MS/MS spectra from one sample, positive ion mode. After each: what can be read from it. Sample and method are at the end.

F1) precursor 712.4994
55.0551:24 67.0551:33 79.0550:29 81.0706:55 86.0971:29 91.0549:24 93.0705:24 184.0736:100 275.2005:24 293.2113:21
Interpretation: Fragments with one fitting formula: 93.0705 C7H9+, 91.0549 C7H7+. Commonly read as 91.0549 (benzyl or tropylium), though other structures fit. Energy setting: 27.5.

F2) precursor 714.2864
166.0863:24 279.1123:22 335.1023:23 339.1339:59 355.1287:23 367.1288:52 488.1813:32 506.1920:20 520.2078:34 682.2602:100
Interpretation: Ion C35H44N3O13+, likely [M+H]+ of C35H43N3O13; structure open. Energy setting: 27.5.
Peak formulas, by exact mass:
166.0863: C9H12NO2+
279.1123: C17H15N2O2+
335.1023: C19H15N2O4+
339.1339: C19H19N2O4+
355.1287: C19H19N2O5+
367.1288: C20H19N2O5+
488.1813: C27H26N3O6+
506.1920: C27H28N3O7+
520.2078: C28H30N3O7+
682.2602: C34H40N3O12+ (loss of CH4O)

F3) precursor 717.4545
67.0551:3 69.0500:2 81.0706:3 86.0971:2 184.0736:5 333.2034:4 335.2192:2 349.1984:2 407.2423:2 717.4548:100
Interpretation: No annotation. Energy setting: 27.5.

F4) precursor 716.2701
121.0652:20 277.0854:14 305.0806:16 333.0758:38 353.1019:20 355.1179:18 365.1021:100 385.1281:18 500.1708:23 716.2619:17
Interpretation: Candidate ion formulas, none certain: C39H42NO12+ (95% of fragment height). Fragments with one fitting formula: 121.0652 C8H9O+. Energy setting: 27.5.

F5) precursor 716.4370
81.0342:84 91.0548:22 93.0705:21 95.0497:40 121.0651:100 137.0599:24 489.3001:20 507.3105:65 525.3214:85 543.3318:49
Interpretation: Fragments with one fitting formula: 137.0599 C8H9O2+, 121.0651 C8H9O+, 95.0497 C6H7O+, 93.0705 C7H9+, 91.0548 C7H7+. Commonly read as 91.0548 (benzyl or tropylium), though other structures fit. Energy setting: 27.5.

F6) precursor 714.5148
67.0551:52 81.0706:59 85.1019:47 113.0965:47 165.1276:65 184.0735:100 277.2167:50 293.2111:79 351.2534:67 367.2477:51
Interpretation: Fragments with one fitting formula: 165.1276 C11H17O+, 113.0965 C7H13O+. Energy setting: 27.5.

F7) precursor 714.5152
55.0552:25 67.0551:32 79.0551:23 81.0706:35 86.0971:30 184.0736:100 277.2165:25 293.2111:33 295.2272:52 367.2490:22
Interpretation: Unknown. Energy setting: 27.5.

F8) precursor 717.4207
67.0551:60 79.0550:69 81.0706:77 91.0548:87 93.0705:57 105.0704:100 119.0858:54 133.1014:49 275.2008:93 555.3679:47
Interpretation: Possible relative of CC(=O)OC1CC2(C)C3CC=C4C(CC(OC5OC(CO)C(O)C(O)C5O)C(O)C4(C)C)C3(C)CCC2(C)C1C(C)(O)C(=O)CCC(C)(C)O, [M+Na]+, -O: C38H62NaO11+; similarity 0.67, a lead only. Candidate ion formulas, none certain: C40H61O11+ (74% of fragment height). If right, neutral C40H60O11, [M+H]+. Assuming C40H61O11+: main product ions: 555.3679 C34H51O6+, 275.2008 C18H27O2+, 133.1014 C10H13+, 119.0858 C9H11+, 105.0704 C8H9+, 93.0705 C7H9+, 91.0548 C7H7+, 81.0706 C6H9+, 79.0550 C6H7+, 67.0551 C5H7+. Neutral losses: C6H10O5 to 555.3679. Energy setting: 27.5.

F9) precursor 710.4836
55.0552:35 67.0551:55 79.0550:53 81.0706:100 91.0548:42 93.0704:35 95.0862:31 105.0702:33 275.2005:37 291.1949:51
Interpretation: Fragments with one fitting formula: 105.0702 C8H9+, 93.0704 C7H9+, 91.0548 C7H7+. Commonly read as 91.0548 (benzyl or tropylium), though other structures fit. Energy setting: 27.5.

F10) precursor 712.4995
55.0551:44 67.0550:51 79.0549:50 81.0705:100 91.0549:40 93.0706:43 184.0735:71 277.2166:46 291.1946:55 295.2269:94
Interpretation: Unknown. Energy setting: 27.5.

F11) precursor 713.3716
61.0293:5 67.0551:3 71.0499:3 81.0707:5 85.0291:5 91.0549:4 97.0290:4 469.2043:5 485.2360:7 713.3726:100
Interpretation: Ion C34H58NaO14+, likely [M+Na]+ of C34H58O14; structure open. Energy setting: 27.5.
Peak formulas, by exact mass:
61.0293: C2H5O2+
67.0551: C5H7+
71.0499: C4H7O+
81.0707: C6H9+
85.0291: C4H5O2+
91.0549: C7H7+
97.0290: C5H5O2+
469.2043: C21H34NaO10+
485.2360: C22H38NaO10+
713.3726: precursor

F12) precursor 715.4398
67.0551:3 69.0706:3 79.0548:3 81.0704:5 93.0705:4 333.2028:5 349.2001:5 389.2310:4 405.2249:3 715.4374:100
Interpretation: Fragments with one fitting formula: 93.0705 C7H9+, 81.0704 C6H9+, 79.0548 C6H7+. Energy setting: 27.5.

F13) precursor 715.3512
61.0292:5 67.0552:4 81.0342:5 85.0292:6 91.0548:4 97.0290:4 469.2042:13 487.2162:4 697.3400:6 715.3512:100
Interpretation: Neutral losses: H2O to 697.3400. Fragments with one fitting formula: 97.0290 C5H5O2+, 91.0548 C7H7+. Commonly read as 91.0548 (benzyl or tropylium), though other structures fit. Energy setting: 27.5.

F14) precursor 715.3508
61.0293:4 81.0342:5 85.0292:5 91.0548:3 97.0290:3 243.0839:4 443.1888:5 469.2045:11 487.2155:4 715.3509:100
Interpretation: Ion formula probably C33H56NaO15+. Energy setting: 27.5.
Peak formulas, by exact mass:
61.0293: C2H5O2+
81.0342: C5H5O+
85.0292: C4H5O2+
91.0548: C7H7+
97.0290: C5H5O2+
243.0839: C9H16NaO6+
443.1888: C19H32NaO10+
469.2045: C21H34NaO10+
487.2155: C21H36NaO11+
715.3509: precursor

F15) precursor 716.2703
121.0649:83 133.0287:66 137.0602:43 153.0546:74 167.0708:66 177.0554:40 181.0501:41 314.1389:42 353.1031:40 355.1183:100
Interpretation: Fragments with one fitting formula: 167.0708 C9H11O3+, 153.0546 C8H9O3+, 137.0602 C8H9O2+, 121.0649 C8H9O+. Energy setting: 27.5.

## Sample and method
Species named by the depositors: Persicaria chinensis
Acquired on: Q Exactive
Dataset: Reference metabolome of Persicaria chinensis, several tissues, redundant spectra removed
